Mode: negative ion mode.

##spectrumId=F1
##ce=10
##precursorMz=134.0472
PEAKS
(66.0098, 33)
(75.0087, 10)
(85.0055, 6)
(92.0259, 9) [C4H2N3- (loss of CH2N2)]
(107.0238, 38)
(107.0366, 17) [C4H3N4- (loss of HCN)]
(134.0473, 999) [C5H4N5- precursor]
Annotation: Ion formula C5H4N5-; adduct and structure open. A better scan would help confirm this. Estimated probability 0.98. tR 272 s.

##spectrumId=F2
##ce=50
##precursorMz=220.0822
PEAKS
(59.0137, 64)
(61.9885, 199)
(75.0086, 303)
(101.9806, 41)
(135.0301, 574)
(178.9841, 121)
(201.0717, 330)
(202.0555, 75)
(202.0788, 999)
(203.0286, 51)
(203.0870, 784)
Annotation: Low-mass fragments fit 75.0086 C2H3O3-, 59.0137 C2H3O2-. No formula scored well. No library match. The spectrum may be mixed. tR 272 s.

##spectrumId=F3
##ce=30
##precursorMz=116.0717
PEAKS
(74.0248, 223) [C2H4NO2- (loss of C3H6)]
(95.9120, 22)
(98.0248, 26)
(99.9259, 98)
(116.0718, 999) [C5H10NO2- precursor]
Annotation: C5H10NO2-; most likely C5H11NO2 as [M-H]-. No structure assigned. Estimated probability 0.89. tR 272 s.

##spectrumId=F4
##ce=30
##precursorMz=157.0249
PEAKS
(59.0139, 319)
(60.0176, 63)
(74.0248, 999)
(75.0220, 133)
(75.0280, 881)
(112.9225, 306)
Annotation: Low-mass fragments fit 74.0248 C2H4NO2-, 59.0139 C2H3O2-. Possible markers: 74.0248 (glycinate). No formula scored well. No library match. tR 272 s.

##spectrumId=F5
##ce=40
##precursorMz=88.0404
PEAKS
(59.0139, 132) [C2H3O2- (loss of CH3N)]
(60.0091, 7) [CH2NO2- (loss of C2H4)]
(71.0140, 11) [C3H3O2- (loss of NH3)]
(88.0404, 999) [C3H6NO2- precursor]
Annotation: [M-H]- of C3H7NO2; a weak lead is beta-Alanine, NCCC(=O)O or something close to it. Likely class: Carboxylic acids and derivatives. Estimated probability 0.69. tR 272 s.
Structure candidates for C3H7NO2 [M-H]-, most likely first: beta-Alanine, NCCC(=O)O, p=37%; 3-aminoprop-1-ene-1,2-diol, NCC(O)=CO, p=3%; other, p=60%

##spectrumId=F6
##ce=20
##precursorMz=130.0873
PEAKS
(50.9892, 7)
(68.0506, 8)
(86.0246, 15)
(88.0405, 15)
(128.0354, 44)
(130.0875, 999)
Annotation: C6H12NO2-; most likely C6H13NO2 as [M-H]-. No structure assigned. tR 272 s.

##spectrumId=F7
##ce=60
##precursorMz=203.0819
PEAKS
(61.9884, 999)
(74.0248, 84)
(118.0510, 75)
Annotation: Low-mass fragments fit 74.0248 C2H4NO2-. No formula scored well. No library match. The spectrum may be mixed. tR 273 s.

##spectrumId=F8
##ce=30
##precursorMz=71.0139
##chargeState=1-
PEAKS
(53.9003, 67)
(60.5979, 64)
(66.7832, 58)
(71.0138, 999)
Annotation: Ion formula C3H3O2-; adduct and structure open. Another ion of the same compound would help confirm this. tR 273 s.

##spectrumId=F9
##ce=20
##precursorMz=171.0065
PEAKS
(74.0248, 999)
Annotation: Tentative composition C3H8O6P-. A better scan would help confirm this. Much of the strong signal is not assigned to this ion. The spectrum may be mixed. tR 273 s.

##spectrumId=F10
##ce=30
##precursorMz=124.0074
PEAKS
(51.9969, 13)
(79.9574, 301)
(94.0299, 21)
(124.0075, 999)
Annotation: [M-H]- of C2H7NO3S; a weak lead is Taurine, NCCS(=O)(=O)O or something close to it. Estimated probability 0.52. tR 273 s.
Structure candidates for C2H7NO3S [M-H]-, most likely first: Taurine, NCCS(=O)(=O)O, p=49%; dimethylsulfamic acid, CN(C)S(=O)(=O)O, p=3%; other, p=48%

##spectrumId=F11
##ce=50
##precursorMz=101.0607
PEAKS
(55.0189, 270) [C3H3O- (loss of C2H6O)]
(59.0141, 498) [C2H3O2- (loss of C3H6)]
(59.9674, 138)
(73.0296, 504) [C3H5O2- (loss of C2H4)]
(84.0452, 208)
(101.0608, 999) [C5H9O2- precursor]
Annotation: C5H9O2-; most likely C5H10O2 as [M-H]-. No structure assigned. Estimated probability 0.88. The spectrum may be mixed. tR 273 s.
Structure candidates for C5H10O2 [M-H]-, most likely first: 2-methylcyclobutane-1,1-diol, CC1CCC1(O)O, p=37%; Ethyl propionate, CCOC(=O)CC, p=6%; other, p=57%

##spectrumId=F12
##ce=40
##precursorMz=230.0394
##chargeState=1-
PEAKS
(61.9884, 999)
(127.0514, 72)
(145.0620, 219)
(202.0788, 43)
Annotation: No formula scored well. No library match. tR 274 s.

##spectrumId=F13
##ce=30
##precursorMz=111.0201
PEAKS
(68.0145, 223) [C3H2NO- (loss of HNCO)]
(68.0256, 121)
(111.0202, 999) [C4H3N2O2- precursor]
Annotation: C4H3N2O2-; most likely C4H4N2O2 as [M-H]-. No structure assigned. A better scan would help confirm this. Estimated probability 0.91. tR 275 s.
Structure candidates for C4H4N2O2 [M-H]-, most likely first: Uracil, O=c1cc[nH]c(=O)[nH]1, p=32%; 4-hydroxy-1H-pyrimidin-6-one, O=c1cc(O)nc[nH]1, p=8%; O=C1C=CC(=NO)N1, p=5%; other, p=55%

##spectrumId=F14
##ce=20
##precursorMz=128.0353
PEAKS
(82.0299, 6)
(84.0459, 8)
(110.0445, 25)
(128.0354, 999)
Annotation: Ion formula C5H6NO3-; adduct and structure open. tR 275 s.

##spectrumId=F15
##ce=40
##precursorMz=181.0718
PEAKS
(59.0140, 999) [C2H3O2-]
(113.5903, 231)
(136.7244, 237)
(159.0322, 256)
Annotation: C6H13O6-; most likely C6H14O6 as [M-H]-. No structure assigned. Likely class: Organooxygen compounds. A better scan would help confirm this. Estimated probability 0.92. tR 275 s.
Structure candidates, most likely first: Mannitol, OCC(O)C(O)C(O)C(O)CO as [M-H]-, p=30%; hexane-1,1,2,4,5,6-hexol, OCC(O)C(O)CC(O)C(O)O as [M-H]-, p=6%; 3-(hydroxymethyl)pentane-1,2,3,4,5-pentol, OCC(O)C(O)(CO)C(O)CO as [M-H]-, p=3%; Erythritol, OCC(O)C(O)CO as [M+CH3COO]-, p=3%; other, p=58%

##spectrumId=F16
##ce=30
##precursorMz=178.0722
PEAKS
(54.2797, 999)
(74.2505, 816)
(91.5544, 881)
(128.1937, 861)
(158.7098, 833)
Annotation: Ion formula C6H12NO5-; adduct and structure open. A better scan would help confirm this. Much of the strong signal is not assigned to this ion. tR 275 s.

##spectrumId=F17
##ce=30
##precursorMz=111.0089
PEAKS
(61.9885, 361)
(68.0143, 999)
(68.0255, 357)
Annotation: Tentative composition C5H3O3-. The spectrum may be mixed. tR 275 s.

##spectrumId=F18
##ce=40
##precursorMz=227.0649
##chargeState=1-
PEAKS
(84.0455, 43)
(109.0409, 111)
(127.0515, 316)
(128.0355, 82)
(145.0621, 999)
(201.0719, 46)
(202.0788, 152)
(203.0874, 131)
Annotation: Low-mass fragments fit 145.0621 C5H9N2O3-, 128.0355 C5H6NO3-, 127.0515 C5H7N2O2-. No formula scored well. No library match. tR 275 s.

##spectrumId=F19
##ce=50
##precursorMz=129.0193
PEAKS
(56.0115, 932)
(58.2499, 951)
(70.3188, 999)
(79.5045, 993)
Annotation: Ion formula C5H5O4-; adduct and structure open. A better scan would help confirm this. tR 276 s.

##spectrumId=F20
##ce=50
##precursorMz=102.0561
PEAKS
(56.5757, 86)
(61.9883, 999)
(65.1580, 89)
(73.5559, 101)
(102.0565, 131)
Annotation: Ion formula C4H8NO2-; adduct and structure open. A better scan would help confirm this. Much of the strong signal is not assigned to this ion. The spectrum may be mixed. tR 276 s.

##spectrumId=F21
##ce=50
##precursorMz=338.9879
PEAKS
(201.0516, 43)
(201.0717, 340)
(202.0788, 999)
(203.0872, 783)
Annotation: Tentative composition C6H13O12P2-. Much of the strong signal is not assigned to this ion. tR 277 s.

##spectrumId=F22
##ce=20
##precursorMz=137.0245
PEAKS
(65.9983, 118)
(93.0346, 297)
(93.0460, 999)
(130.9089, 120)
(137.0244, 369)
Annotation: C7H5O3-; most likely C7H6O3 as [M-H]-. No structure assigned. The spectrum may be mixed. tR 278 s.

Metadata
Instrument: Thermo Orbitrap Exploris 120
Run details: run type: pooled QC; chromatography: HILIC; Atlantis Premier BEH Z-HILIC Column (2.1 × 100 mm, 1.7 μm); material: Tumor cells
Project: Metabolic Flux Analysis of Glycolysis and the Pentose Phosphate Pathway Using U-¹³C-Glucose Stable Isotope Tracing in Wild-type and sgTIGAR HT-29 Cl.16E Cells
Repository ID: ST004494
